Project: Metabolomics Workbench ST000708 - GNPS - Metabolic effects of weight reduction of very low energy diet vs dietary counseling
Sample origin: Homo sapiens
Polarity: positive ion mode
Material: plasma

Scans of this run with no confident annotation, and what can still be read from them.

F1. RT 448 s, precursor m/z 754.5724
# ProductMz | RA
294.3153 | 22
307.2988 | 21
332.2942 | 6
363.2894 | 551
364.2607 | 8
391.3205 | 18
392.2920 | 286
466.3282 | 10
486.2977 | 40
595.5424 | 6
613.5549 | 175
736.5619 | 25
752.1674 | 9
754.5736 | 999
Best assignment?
A weak lead: PE O-38:4, C43H80NO7P, [M+H]+.
Peak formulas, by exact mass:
  363.2894 = C23H39O3+
  486.2977 = C25H45NO6P+
  613.5549 = C41H73O3+
  736.5619 = C43H79NO6P+ (H2O lost)
  754.5736 = C43H81NO7P+ (precursor)

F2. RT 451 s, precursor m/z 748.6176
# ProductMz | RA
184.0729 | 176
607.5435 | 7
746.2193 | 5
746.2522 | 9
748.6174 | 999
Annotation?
A weak lead: PC O-34:0, C42H86NO7P, [M+H]+. A better scan would help confirm this.
Peak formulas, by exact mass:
  184.0729 = C5H15NO4P+
  748.6174 = C42H87NO7P+ (precursor)

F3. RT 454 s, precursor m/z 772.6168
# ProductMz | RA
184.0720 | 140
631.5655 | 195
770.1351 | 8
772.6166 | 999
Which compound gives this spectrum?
Ion formula probably C44H87NO7P+. A better scan would help confirm this.
Peak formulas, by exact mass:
  184.0720 = C5H15NO4P+
  631.5655 = C41H75O4+
  772.6166 = C44H87NO7P+ (precursor)

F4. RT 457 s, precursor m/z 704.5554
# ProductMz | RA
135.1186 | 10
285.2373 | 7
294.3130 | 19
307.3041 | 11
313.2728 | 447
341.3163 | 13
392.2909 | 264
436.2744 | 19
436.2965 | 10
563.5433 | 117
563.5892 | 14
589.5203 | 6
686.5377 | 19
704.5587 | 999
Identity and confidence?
Likely the lipid PE O-34:1 (C39H78NO7P, [M+H]+). A better scan would help confirm this.
Peak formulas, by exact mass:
  313.2728 = C19H37O3+
  392.2909 = C20H43NO4P+
  704.5587 = C39H79NO7P+ (precursor)

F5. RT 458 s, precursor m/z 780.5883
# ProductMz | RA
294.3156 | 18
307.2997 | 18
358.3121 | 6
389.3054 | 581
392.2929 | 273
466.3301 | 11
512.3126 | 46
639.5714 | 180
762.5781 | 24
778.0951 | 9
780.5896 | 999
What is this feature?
A weak lead: PE O-40:5, C45H82NO7P, [M+H]+.
Peak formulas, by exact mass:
  389.3054 = C25H41O3+
  512.3126 = C27H47NO6P+
  639.5714 = C43H75O3+
  762.5781 = C45H81NO6P+ (H2O lost)
  780.5896 = C45H83NO7P+ (precursor)

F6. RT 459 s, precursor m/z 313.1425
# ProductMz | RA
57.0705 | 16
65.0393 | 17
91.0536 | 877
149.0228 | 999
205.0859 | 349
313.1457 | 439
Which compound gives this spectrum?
Likely Benzyl butyl phthalate, CCCCOC(=O)c1ccccc1C(=O)OCc1ccccc1 or a close isomer (C19H20O4, [M+H]+).
Structure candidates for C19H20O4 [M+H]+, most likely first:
  45% Benzyl butyl phthalate, CCCCOC(=O)c1ccccc1C(=O)OCc1ccccc1
  55% none of these
Peak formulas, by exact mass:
  91.0536 = C7H7+
  149.0228 = C8H5O3+
  205.0859 = C12H13O3+
  313.1457 = C19H21O4+ (precursor)

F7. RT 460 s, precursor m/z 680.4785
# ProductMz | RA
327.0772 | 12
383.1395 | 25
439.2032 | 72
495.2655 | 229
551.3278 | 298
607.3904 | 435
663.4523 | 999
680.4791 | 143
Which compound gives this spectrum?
Likely Tris(2,4-di-tert-butylphenyl)phosphate, CC(C)(C)c1ccc(OP(=O)(Oc2ccc(C(C)(C)C)cc2C(C)(C)C)Oc2ccc(C(C)(C)C)cc2C(C)(C)C)c(C(C)(C)C)c1 (C42H63O4P, [M+NH4]+).
Structure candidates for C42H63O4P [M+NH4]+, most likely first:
  73% Tris(2,4-di-tert-butylphenyl)phosphate, CC(C)(C)c1ccc(OP(=O)(Oc2ccc(C(C)(C)C)cc2C(C)(C)C)Oc2ccc(C(C)(C)C)cc2C(C)(C)C)c(C(C)(C)C)c1
  4% tris(3,5-ditert-butylphenyl) phosphate, CC(C)(C)c1cc(OP(=O)(Oc2cc(C(C)(C)C)cc(C(C)(C)C)c2)Oc2cc(C(C)(C)C)cc(C(C)(C)C)c2)cc(C(C)(C)C)c1
  23% none of these
Peak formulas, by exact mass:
  439.2032 = C26H32O4P+
  495.2655 = C30H40O4P+
  551.3278 = C34H48O4P+
  607.3904 = C38H56O4P+ (C4H11N lost)
  663.4523 = C42H64O4P+ (NH3 lost)
  680.4791 = C42H67NO4P+ (precursor)

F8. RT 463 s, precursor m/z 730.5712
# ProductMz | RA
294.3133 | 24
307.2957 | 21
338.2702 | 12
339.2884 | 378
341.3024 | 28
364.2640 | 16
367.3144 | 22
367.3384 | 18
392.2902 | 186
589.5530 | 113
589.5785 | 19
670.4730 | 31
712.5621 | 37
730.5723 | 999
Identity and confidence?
A weak lead: PE O-36:2, C41H80NO7P, [M+H]+.
Peak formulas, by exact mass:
  339.2884 = C21H39O3+
  364.2640 = C25H34NO+
  392.2902 = C20H43NO4P+
  589.5530 = C39H73O3+
  712.5621 = C41H79NO6P+ (H2O lost)
  730.5723 = C41H81NO7P+ (precursor)

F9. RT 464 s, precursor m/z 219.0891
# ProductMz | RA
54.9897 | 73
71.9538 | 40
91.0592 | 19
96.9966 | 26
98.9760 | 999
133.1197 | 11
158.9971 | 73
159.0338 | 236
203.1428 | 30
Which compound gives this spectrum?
Reads as metal adduct ion.

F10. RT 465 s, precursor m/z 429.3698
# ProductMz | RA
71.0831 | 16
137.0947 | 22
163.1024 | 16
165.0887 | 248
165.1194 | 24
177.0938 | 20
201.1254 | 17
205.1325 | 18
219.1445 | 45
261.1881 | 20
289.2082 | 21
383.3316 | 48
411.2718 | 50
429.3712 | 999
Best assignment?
The ion is C29H49O2+. A better scan would help confirm this.

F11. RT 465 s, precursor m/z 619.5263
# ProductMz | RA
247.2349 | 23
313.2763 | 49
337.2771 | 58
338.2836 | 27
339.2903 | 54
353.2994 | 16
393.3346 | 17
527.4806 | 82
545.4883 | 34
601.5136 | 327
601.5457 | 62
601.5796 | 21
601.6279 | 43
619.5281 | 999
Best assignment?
Ion formula probably C39H71O5+. A better scan would help confirm this.

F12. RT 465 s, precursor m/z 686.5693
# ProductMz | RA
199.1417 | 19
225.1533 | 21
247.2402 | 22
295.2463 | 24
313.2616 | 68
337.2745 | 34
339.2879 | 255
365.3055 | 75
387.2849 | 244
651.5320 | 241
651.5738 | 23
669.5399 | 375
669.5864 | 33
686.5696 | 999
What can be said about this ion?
The ion is C43H76NO5+. Class: Glycerolipids. A better scan would help confirm this.
Peak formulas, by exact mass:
  247.2402 = C18H31+
  337.2745 = C21H37O3+
  339.2879 = C21H39O3+
  365.3055 = C23H41O3+
  651.5320 = C43H71O4+ (H2O + NH3 lost)
  686.5696 = C43H76NO5+ (precursor)

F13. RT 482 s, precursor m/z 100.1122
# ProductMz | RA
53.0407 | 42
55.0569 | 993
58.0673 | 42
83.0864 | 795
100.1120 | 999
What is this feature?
The ion is C6H14N+.

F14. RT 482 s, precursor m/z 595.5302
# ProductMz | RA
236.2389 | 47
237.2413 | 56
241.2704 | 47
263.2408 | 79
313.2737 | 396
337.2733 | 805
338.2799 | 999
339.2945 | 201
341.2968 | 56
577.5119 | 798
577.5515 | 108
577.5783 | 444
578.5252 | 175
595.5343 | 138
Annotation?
Likely formula C37H70O5 ([M+H]+, ion C37H71O5+). Class: Glycerolipids.
Peak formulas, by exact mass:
  313.2737 = C19H37O3+
  337.2733 = C21H37O3+
  595.5343 = C37H71O5+ (precursor)

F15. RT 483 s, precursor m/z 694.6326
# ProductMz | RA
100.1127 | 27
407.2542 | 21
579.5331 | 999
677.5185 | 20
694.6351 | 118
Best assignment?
Ion formula probably C43H84NO5+.
Peak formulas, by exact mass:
  579.5331 = C37H71O4+
  694.6351 = C43H84NO5+ (precursor)

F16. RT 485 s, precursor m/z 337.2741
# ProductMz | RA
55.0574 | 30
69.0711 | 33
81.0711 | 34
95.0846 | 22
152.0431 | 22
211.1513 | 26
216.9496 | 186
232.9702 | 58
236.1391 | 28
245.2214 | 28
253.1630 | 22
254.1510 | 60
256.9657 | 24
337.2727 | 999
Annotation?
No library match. No confident formula. Small ions: 95.0846 C7H11+.

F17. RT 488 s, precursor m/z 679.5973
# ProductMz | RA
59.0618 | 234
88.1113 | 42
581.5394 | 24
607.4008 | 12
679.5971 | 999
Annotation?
Ion formula probably C41H79N2O5+. Another ion of the same compound would help confirm this.

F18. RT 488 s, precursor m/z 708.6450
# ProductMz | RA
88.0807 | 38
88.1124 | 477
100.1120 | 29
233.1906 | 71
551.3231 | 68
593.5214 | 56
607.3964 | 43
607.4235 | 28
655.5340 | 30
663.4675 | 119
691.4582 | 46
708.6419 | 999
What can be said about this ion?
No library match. Tentative formulas, best first: C44H86NO5+ (score 0.14, explains 39%). Small ions: 100.1120 C6H14N+, 88.1124 C5H14N+.

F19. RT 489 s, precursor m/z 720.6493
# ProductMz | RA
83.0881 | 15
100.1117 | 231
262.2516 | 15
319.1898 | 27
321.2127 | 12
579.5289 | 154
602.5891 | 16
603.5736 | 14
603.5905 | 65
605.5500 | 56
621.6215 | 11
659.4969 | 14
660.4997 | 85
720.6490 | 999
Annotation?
Ion formula probably C45H86NO5+.
Structure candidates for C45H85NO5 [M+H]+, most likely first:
  25% CCCCCCCCC=CCCCCCCCC(=O)OCC(COCCN(CC)CC)OC(=O)CCCCCCCC=CCCCCCCCC
  75% none of these
Peak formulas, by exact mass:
  100.1117 = C6H14N+
  262.2516 = C18H32N+
  319.1898 = C19H27O4+
  602.5891 = C40H76NO2+
  605.5500 = C39H73O4+
  720.6490 = C45H86NO5+ (precursor)

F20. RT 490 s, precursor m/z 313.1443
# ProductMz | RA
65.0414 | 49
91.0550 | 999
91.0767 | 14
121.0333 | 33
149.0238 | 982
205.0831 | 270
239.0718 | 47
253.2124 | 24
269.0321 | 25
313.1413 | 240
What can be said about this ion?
Tentatively Benzyl butyl phthalate, CCCCOC(=O)c1ccccc1C(=O)OCc1ccccc1 or a related isomer (C19H20O4, [M+H]+). A better scan would help confirm this.
Structure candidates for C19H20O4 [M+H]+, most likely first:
  67% Benzyl butyl phthalate, CCCCOC(=O)c1ccccc1C(=O)OCc1ccccc1
  33% none of these
Peak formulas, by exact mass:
  91.0550 = C7H7+
  149.0238 = C8H5O3+
  313.1413 = C19H21O4+ (precursor)

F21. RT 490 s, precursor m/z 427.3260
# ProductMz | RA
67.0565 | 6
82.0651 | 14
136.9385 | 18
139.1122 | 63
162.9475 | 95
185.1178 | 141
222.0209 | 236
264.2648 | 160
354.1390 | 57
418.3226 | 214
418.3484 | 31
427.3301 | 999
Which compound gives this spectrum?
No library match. No confident formula. Small ions: 139.1122 C9H15O+, 82.0651 C5H8N+.

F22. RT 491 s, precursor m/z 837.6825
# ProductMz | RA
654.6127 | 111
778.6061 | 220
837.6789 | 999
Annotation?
Likely the lipid SM 42:1;O2 (C47H95N2O6P, [M+Na]+).
Peak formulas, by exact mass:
  654.6127 = C42H81NNaO2+
  778.6061 = C44H86NNaO6P+ (C3H9N lost)
  837.6789 = C47H95N2NaO6P+ (precursor)

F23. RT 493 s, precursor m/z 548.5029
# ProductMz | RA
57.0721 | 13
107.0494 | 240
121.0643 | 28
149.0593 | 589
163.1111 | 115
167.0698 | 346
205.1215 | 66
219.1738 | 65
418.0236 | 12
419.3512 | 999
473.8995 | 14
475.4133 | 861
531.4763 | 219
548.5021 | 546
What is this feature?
Likely Irganox 1076, CCCCCCCCCCCCCCCCCCOC(=O)CCc1cc(C(C)(C)C)c(O)c(C(C)(C)C)c1 or a close isomer (C35H62O3, [M+NH4]+).
Structure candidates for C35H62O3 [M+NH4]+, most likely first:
  39% Irganox 1076, CCCCCCCCCCCCCCCCCCOC(=O)CCc1cc(C(C)(C)C)c(O)c(C(C)(C)C)c1
  3% octadecyl 3-(2,3-ditert-butyl-4-hydroxyphenyl)propanoate, CCCCCCCCCCCCCCCCCCOC(=O)CCc1ccc(O)c(C(C)(C)C)c1C(C)(C)C
  58% none of these
Peak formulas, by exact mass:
  107.0494 = C7H7O+
  149.0593 = C9H9O2+
  163.1111 = C11H15O+
  167.0698 = C9H11O3+
  205.1215 = C13H17O2+
  219.1738 = C15H23O+
  419.3512 = C27H47O3+
  475.4133 = C31H55O3+ (C4H11N lost)
  531.4763 = C35H63O3+ (NH3 lost)
  548.5021 = C35H66NO3+ (precursor)

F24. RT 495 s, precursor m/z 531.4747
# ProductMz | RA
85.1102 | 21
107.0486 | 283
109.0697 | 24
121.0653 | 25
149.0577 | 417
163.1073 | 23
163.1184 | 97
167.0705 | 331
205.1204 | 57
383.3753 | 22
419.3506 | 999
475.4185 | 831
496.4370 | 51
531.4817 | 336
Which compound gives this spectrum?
Ion formula probably C35H63O3+. Another ion of the same compound would help confirm this.
Peak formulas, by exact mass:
  107.0486 = C7H7O+
  167.0705 = C9H11O3+
  419.3506 = C27H47O3+
  531.4817 = C35H63O3+ (precursor)

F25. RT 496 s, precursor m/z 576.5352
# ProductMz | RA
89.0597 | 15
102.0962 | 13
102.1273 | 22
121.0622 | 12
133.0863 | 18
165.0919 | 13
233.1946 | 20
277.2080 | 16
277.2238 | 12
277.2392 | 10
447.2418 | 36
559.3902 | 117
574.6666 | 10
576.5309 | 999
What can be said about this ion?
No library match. No confident formula. Small ions: 133.0863 C6H13O3+, 102.1273 C6H16N+, 89.0597 C4H9O2+. Commonly read as 133.0863 (polyethylene glycol unit), though other structures fit.

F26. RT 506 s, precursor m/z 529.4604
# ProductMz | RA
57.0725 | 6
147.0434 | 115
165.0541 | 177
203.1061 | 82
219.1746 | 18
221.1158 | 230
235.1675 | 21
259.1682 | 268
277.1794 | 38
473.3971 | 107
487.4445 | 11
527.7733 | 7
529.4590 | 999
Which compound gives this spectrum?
Tentatively CCCCCCCCCCCCCCCCCCOC(=O)C=Cc1cc(C(C)(C)C)c(O)c(C(C)(C)C)c1 or a related isomer (C35H60O3, [M+H]+).
Structure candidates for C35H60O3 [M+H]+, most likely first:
  67% CCCCCCCCCCCCCCCCCCOC(=O)C=Cc1cc(C(C)(C)C)c(O)c(C(C)(C)C)c1
  33% none of these
Peak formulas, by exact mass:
  147.0434 = C9H7O2+
  165.0541 = C9H9O3+
  203.1061 = C13H15O2+
  219.1746 = C15H23O+
  221.1158 = C13H17O3+
  259.1682 = C17H23O2+
  277.1794 = C17H25O3+
  473.3971 = C31H53O3+ (C4H8 lost)
  529.4590 = C35H61O3+ (precursor)

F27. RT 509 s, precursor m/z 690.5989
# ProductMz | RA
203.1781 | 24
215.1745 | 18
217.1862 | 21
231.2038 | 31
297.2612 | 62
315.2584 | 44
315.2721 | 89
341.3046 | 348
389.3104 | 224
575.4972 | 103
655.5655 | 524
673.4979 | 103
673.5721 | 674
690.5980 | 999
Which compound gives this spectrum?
Ion formula probably C43H80NO5+.
Peak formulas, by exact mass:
  341.3046 = C21H41O3+
  655.5655 = C43H75O4+ (H2O + NH3 lost)
  673.5721 = C43H77O5+ (NH3 lost)
  690.5980 = C43H80NO5+ (precursor)

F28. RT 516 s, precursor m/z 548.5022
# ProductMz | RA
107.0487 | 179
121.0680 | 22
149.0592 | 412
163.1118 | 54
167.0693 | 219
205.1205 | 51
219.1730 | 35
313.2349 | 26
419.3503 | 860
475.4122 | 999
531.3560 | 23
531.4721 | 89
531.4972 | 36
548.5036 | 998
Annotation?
Likely Irganox 1076, CCCCCCCCCCCCCCCCCCOC(=O)CCc1cc(C(C)(C)C)c(O)c(C(C)(C)C)c1 or a close isomer (C35H62O3, [M+NH4]+). Class: Fatty Acyls.
Structure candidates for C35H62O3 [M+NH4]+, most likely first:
  39% Irganox 1076, CCCCCCCCCCCCCCCCCCOC(=O)CCc1cc(C(C)(C)C)c(O)c(C(C)(C)C)c1
  3% octadecyl 3-(2,3-ditert-butyl-4-hydroxyphenyl)propanoate, CCCCCCCCCCCCCCCCCCOC(=O)CCc1ccc(O)c(C(C)(C)C)c1C(C)(C)C
  58% none of these
Peak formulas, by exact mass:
  107.0487 = C7H7O+
  149.0592 = C9H9O2+
  163.1118 = C11H15O+
  167.0693 = C9H11O3+
  419.3503 = C27H47O3+
  475.4122 = C31H55O3+ (C4H11N lost)
  548.5036 = C35H66NO3+ (precursor)

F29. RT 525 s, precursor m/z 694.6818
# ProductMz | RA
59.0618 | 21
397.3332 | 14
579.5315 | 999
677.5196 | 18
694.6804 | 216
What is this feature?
Reads as inorganic or metal-containing ion.
